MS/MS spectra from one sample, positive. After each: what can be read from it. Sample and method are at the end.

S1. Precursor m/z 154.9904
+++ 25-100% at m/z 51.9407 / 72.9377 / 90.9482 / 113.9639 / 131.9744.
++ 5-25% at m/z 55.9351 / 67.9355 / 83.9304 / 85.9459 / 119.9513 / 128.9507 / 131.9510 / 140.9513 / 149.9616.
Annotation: Likely inorganic or metal-containing ion. Retention 876 s.

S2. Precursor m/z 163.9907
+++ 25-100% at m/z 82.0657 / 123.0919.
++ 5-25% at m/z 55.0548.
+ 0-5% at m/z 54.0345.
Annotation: Likely inorganic or metal-containing ion. A better scan would help confirm this. Retention 877 s.

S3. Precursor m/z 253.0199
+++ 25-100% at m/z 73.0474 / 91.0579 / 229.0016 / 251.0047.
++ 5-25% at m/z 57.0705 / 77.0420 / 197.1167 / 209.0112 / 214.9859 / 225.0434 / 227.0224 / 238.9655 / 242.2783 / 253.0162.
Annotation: Reads as iron adduct ion (FeC7H17O4S+). Retention 946 s.

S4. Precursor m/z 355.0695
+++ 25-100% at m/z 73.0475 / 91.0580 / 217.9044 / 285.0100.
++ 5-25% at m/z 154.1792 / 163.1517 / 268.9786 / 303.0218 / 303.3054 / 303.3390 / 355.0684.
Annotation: Likely siloxane background ion. Retention 882 s.

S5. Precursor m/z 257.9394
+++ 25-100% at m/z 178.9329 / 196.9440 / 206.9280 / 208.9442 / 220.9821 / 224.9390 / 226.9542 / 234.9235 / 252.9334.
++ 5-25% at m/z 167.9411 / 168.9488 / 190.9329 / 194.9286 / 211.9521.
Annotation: Likely inorganic or metal-containing ion. Retention 863 s.

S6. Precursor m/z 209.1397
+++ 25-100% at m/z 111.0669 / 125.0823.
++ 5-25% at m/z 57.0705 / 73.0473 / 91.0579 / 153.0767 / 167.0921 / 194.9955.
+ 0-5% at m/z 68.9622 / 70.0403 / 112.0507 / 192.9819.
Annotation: Tentative composition C10H17N4O+. Retention 954 s.
Annotated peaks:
57.0705 C4H9+ loss of C6H8N4O
111.0669 C4H7N4+ loss of C6H10O
112.0507 C4H6N3O+ loss of C6H11N
125.0823 C5H9N4+ loss of C5H8O
153.0767 C6H9N4O+ loss of C4H8

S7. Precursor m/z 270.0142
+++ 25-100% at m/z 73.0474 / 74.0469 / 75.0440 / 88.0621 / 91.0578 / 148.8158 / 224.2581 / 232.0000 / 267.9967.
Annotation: Likely siloxane background ion. A better scan would help confirm this. Retention 959 s.

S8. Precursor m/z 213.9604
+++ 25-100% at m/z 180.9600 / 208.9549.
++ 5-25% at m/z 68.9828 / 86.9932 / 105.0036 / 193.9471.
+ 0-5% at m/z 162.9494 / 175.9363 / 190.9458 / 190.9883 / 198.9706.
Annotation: Likely inorganic or metal-containing ion. Retention 862 s.

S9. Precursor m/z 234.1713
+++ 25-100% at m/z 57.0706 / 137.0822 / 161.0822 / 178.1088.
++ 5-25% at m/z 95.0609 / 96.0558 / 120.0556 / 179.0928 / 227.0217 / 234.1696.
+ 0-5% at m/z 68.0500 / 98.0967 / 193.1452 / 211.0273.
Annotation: Ion C12H20N5+, likely [M+H]+ of C12H19N5; structure open. Retention 884 s.
Annotated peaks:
57.0706 C4H9+ loss of C8H11N5
95.0609 C5H7N2+ loss of C7H13N3
96.0558 C4H6N3+ loss of C8H14N2
98.0967 C6H12N+ loss of C6H8N4
120.0556 C6H6N3+ loss of C6H14N2
137.0822 C6H9N4+ loss of C6H11N
161.0822 C8H9N4+ loss of C4H11N
178.1088 C8H12N5+ loss of C4H8
193.1452 C10H17N4+ loss of C2H3N
234.1696 C12H20N5+ precursor

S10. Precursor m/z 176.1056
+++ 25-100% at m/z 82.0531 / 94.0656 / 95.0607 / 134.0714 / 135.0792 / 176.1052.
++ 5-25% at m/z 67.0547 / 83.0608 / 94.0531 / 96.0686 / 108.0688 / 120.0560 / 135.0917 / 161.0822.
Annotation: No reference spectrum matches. Formula: undetermined. Low-mass fragments fit 161.0822 C8H9N4+, 135.0917 C8H11N2+, 134.0714 C7H8N3+, 120.0560 C6H6N3+, 94.0656 C6H8N+, 67.0547 C5H7+. Retention 878 s.

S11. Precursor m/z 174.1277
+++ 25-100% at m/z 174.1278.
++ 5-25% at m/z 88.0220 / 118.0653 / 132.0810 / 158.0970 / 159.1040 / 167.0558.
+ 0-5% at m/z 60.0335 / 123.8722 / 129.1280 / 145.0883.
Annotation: Tentatively 2,2,4-Trimethyl-1,2-dihydroquinoline, CC1=CC(C)(C)Nc2ccccc21 (C12H15N, [M+H]+). Retention 896 s.
Candidates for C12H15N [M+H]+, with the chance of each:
2,2,4-Trimethyl-1,2-dihydroquinoline, CC1=CC(C)(C)Nc2ccccc21 (0.65)
none of these (0.35)
Annotated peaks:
118.0653 C8H8N+ loss of C4H8
132.0810 C9H10N+ loss of C3H6
145.0883 C10H11N+•
158.0970 C11H12N+ loss of CH4
159.1040 C11H13N+•
174.1278 C12H16N+ precursor

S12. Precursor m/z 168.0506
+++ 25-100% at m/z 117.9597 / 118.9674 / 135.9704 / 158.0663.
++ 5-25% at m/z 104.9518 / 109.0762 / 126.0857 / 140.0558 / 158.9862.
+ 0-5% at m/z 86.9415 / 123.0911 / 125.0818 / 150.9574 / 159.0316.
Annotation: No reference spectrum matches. Formula: undetermined. Precursor loses CO to 140.0558. Retention 864 s.

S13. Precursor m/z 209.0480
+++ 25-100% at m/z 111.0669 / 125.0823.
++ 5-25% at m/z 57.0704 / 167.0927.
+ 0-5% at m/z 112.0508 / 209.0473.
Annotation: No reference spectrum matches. Formula: undetermined. Low-mass fragments fit 111.0669 C4H7N4+, 57.0704 C4H9+. Retention 895 s.

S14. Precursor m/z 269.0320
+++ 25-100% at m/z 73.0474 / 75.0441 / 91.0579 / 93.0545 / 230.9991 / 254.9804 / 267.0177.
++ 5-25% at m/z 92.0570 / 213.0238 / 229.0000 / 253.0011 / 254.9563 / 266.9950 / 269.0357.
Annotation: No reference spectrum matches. Formula: undetermined. Low-mass fragments fit 93.0545 C3H9O3+, 75.0441 C3H7O2+. Retention 937 s.

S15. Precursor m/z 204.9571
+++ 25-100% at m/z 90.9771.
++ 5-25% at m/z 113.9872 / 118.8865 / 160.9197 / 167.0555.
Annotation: Likely inorganic or metal-containing ion. Retention 864 s.

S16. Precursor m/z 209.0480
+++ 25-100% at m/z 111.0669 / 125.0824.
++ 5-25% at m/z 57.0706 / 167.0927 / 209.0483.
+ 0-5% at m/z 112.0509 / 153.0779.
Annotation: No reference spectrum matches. Formula: undetermined. Low-mass fragments fit 111.0669 C4H7N4+. Retention 951 s.

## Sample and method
Source given for the study: environmental samples
Mass spectrometer: Q Exactive HF
Preparation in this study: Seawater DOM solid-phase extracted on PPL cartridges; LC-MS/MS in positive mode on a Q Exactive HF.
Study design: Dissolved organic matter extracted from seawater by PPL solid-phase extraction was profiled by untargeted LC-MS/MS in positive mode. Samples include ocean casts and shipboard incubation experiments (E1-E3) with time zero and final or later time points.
Method: LC-MS/MS positive mode, Q Exactive HF
Material: seawater dissolved organic matter
Setting: incubation experiment E3
Extract: PPL solid-phase extraction
Data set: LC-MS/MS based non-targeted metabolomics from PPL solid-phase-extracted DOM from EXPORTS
